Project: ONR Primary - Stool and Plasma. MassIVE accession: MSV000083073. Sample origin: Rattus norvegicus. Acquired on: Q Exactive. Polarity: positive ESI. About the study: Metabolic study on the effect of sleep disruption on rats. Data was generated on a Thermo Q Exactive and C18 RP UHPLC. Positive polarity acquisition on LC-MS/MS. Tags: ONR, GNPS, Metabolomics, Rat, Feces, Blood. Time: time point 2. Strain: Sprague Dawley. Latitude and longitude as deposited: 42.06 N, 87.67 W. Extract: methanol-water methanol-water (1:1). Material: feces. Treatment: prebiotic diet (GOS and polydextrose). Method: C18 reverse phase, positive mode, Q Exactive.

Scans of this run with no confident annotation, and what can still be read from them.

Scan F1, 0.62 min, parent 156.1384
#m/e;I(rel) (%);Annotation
156.1383;100;precursor
138.0551;2;
133.9746;2;
132.9759;2;
129.0548;2;
117.0226;2;
115.9641;3;
114.0916;13;C6H12NO+ loss of C3H6
112.0757;2;C6H10NO+ loss of C3H8
112.0478;2;
111.0746;2;
111.0559;4;
111.0441;9;
110.0716;44;
109.0651;3;
102.0917;8;C5H12NO+ loss of C4H6
95.0490;2;
90.9477;2;
86.0969;17;C5H12N+ loss of C4H6O
85.0653;23;C5H9O+ loss of C4H9N
85.0291;2;
84.0812;3;C5H10N+ loss of C4H8O
83.0606;2;
83.0497;3;C5H7O+ loss of C4H11N
81.0707;3;C6H9+ loss of C3H9NO
79.0548;2;C6H7+ loss of C3H11NO
72.9378;1;
72.0815;14;C4H10N+ loss of C5H8O
70.0660;2;
57.0706;11;C4H9+ loss of C5H9NO
56.9655;4;
55.0550;3;C4H7+ loss of C5H11NO
Which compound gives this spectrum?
Composition C9H18NO+; not identified further.

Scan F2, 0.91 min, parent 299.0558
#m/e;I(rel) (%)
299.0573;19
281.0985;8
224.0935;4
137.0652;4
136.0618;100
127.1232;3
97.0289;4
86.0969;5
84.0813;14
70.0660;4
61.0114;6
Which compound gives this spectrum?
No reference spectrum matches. Ranked ion formulas (unconfirmed): C9H11N6O4S+ (51% of fragment height). By mass alone: 136.0618 C5H6N5+, 86.0969 C5H12N+, 84.0813 C5H10N+. Commonly read as 136.0618 (protonated adenine), though other structures fit.

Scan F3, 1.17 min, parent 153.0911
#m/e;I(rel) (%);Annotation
153.0910;15;precursor
141.9700;4;
139.0558;3;
135.0804;10;C9H11O+ loss of H2O
135.0444;4;
128.0087;4;
125.0963;7;C8H13O+ loss of CO
122.0237;3;
111.9687;9;
111.0808;21;C7H11O+ loss of C2H2O
110.9454;3;
109.1018;5;C8H13+ loss of CO2
109.0650;9;C7H9O+ loss of C2H4O
108.0887;4;
107.0859;100;C8H11+ loss of CH2O2
107.0496;9;C7H7O+ loss of C2H6O
105.0698;3;
97.0652;3;
93.0704;26;C7H9+ loss of C2H4O2
91.0550;6;C7H7+ loss of C2H6O2
88.9532;4;
83.8672;3;
81.0705;4;
79.0549;16;C6H7+ loss of C3H6O2
70.9423;4;
70.9162;3;
67.0548;3;
56.9656;4;
56.0502;3;
55.0552;3;
55.0186;3;
Best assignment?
Composition C9H13O2+; not identified further. A better scan would help confirm this.
